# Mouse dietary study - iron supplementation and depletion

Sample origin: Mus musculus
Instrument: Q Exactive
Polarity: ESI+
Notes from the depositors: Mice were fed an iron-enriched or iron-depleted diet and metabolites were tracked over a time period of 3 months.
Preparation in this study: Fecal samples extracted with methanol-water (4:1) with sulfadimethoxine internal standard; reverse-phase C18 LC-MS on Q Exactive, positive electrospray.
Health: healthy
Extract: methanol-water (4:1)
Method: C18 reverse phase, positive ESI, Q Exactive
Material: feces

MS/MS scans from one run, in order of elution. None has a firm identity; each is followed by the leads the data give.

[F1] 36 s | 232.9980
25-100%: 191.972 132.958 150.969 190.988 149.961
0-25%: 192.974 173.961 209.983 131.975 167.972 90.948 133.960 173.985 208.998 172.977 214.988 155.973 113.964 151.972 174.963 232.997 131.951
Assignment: Likely inorganic or metal-containing ion.

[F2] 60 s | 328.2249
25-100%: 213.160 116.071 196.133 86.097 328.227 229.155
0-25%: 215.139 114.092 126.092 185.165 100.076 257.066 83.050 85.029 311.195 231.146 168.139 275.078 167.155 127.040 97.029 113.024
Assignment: Low-mass fragments fit 168.139 C10H18NO+, 126.092 C7H12NO+, 116.071 C5H10NO2+, 114.092 C6H12NO+, 86.097 C5H12N+, 85.029 C4H5O2+. Possible markers: 86.097 (leucine or isoleucine immonium).

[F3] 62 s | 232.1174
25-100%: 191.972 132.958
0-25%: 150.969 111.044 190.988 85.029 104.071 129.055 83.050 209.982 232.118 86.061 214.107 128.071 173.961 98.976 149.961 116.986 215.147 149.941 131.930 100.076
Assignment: Ion formula probably C10H18NO5+. This spectrum alone may not be enough to confirm it. Some main peaks are unassigned, so the spectrum may be mixed.

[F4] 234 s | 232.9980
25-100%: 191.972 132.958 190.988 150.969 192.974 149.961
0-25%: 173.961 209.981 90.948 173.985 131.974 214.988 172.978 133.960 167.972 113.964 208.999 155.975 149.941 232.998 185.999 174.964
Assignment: Likely inorganic or metal-containing ion.

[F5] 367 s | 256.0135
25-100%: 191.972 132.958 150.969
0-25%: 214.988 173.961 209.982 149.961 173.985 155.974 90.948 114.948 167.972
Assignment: Likely inorganic or metal-containing ion.

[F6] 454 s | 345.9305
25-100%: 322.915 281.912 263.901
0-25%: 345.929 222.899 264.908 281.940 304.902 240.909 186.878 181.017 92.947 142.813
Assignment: Likely inorganic or metal-containing ion.

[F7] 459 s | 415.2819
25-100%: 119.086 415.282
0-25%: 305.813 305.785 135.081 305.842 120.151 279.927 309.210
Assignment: Ion formula probably C24H40NaO4+.
Peak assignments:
415.282 C24H40NaO4+ precursor
135.081 C9H11O+
119.086 C9H11+

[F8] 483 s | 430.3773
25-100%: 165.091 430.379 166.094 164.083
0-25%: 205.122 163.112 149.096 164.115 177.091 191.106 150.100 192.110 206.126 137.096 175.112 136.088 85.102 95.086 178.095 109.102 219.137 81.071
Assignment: Ion formula probably C29H49O2+. The selected precursor is its M+1 isotope peak.
